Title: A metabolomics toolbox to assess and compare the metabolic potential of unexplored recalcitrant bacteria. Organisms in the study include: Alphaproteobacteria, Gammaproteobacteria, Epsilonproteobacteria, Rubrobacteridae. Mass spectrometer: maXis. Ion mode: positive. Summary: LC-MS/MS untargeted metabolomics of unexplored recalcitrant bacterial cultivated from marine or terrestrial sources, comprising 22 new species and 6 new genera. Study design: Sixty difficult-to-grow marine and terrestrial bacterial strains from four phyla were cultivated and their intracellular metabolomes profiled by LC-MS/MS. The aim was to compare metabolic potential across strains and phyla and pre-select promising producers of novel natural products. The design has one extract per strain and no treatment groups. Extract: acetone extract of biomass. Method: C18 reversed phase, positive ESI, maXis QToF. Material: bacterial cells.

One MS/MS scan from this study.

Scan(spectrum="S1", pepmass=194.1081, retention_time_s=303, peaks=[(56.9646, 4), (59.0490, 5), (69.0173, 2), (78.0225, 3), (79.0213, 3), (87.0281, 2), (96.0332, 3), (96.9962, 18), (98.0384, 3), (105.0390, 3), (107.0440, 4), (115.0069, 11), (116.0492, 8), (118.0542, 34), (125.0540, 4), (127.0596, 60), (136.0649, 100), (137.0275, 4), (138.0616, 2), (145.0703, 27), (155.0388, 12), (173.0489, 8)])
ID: No formula scored well. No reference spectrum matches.
